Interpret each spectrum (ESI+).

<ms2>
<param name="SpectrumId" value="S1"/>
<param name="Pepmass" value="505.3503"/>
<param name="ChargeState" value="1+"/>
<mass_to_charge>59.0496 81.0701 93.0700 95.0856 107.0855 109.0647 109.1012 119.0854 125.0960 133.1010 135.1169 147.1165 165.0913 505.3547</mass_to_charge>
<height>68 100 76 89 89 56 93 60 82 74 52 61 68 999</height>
<ion>"C3H7O+" "C6H9+" "C7H9+" "C7H11+" "C8H11+" "C7H9O+" "C8H13+" "C9H11+" "" "" "C10H15+" "C11H15+" "C10H13O2+" "C30H49O6+ precursor"</ion>
</ms2>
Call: Ion formula probably C30H49O6+. This scan alone may not settle the call. Elutes at 4.6 min.

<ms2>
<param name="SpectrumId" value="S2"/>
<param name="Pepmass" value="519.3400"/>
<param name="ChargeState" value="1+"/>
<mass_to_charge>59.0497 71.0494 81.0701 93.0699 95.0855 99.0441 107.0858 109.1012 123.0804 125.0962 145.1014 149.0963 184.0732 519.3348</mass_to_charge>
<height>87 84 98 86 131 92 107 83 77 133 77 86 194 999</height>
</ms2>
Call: Small ions: 149.0963 C10H13O+, 145.1014 C11H13+, 109.1012 C8H13+, 107.0858 C8H11+, 99.0441 C5H7O2+, 95.0855 C7H11+, 93.0699 C7H9+, 81.0701 C6H9+, 71.0494 C4H7O+, 59.0497 C3H7O+. Elutes at 4.6 min.

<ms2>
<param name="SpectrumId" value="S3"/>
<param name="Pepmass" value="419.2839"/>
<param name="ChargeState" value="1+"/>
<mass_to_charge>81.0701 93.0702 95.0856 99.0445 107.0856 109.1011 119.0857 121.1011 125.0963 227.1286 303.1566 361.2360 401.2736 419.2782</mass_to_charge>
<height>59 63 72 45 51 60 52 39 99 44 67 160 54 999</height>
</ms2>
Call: Precursor loses H2O to 401.2736. Small ions: 119.0857 C9H11+, 109.1011 C8H13+, 107.0856 C8H11+, 99.0445 C5H7O2+, 95.0856 C7H11+, 93.0702 C7H9+, 81.0701 C6H9+. Elutes at 4.3 min.

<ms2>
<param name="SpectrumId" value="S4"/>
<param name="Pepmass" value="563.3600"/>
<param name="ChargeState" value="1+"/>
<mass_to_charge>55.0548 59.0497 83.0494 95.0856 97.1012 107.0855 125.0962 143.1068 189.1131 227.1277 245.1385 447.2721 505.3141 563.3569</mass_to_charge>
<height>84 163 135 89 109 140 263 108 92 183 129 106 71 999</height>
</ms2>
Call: Small ions: 143.1068 C8H15O2+, 107.0855 C8H11+, 97.1012 C7H13+, 95.0856 C7H11+, 83.0494 C5H7O+, 59.0497 C3H7O+, 55.0548 C4H7+. Candidate ion formulas, none certain: C32H51O8+ (95% of fragment height). Elutes at 4.5 min.

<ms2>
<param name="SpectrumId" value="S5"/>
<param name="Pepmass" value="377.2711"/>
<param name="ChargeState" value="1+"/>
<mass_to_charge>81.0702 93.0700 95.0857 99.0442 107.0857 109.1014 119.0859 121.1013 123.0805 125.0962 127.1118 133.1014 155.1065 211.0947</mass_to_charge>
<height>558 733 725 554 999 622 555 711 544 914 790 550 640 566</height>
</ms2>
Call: Candidate ion formulas, none certain: C20H41O4S+ (95% of fragment height). If right, neutral C20H40O4S, [M+H]+. If C20H41O4S+: peaks explained: 155.1065 C9H15O2+, 127.1118 C8H15O+, 119.0859 C9H11+, 109.1014 C8H13+, 107.0857 C8H11+, 99.0442 C5H7O2+, 95.0857 C7H11+, 93.0700 C7H9+, 81.0702 C6H9+. Elutes at 4.4 min.

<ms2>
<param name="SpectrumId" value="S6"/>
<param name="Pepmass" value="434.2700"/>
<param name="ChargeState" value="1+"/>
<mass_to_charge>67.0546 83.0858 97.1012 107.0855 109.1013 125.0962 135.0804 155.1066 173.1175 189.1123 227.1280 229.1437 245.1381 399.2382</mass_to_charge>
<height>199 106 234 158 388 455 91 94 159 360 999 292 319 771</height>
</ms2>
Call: Small ions: 173.1175 C9H17O3+, 155.1066 C9H15O2+, 135.0804 C9H11O+, 109.1013 C8H13+, 107.0855 C8H11+, 97.1012 C7H13+, 83.0858 C6H11+, 67.0546 C5H7+. Elutes at 4.4 min.

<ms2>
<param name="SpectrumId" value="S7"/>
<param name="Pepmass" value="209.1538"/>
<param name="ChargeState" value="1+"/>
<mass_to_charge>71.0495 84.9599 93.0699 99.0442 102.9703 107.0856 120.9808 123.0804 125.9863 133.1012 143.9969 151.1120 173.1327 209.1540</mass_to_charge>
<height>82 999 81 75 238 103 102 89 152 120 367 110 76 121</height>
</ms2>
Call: C13H21O2+; most likely C13H20O2 as [M+H]+. No structure assigned. Some main peaks are unassigned, so the spectrum may be mixed. Elutes at 4.4 min.

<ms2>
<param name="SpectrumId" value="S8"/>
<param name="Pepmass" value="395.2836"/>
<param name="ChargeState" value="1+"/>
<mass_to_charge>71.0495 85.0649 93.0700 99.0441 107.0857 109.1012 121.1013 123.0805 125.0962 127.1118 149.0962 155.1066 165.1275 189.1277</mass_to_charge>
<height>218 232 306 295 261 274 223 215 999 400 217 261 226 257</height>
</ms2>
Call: Small ions: 165.1275 C11H17O+, 155.1066 C9H15O2+, 149.0962 C10H13O+, 127.1118 C8H15O+, 109.1012 C8H13+, 107.0857 C8H11+, 99.0441 C5H7O2+, 93.0700 C7H9+, 85.0649 C5H9O+, 71.0495 C4H7O+. Elutes at 4.5 min.

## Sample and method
Organism or sample type: Homo sapiens
Mass spectrometer: Q Exactive
Sample metadata: method: C18 positive ESI, Q Exactive; extract: ethanol-water (9:1); material: oral cavity; clinical group: healthy
Title: Amerindians UrbanizationGradient
Repository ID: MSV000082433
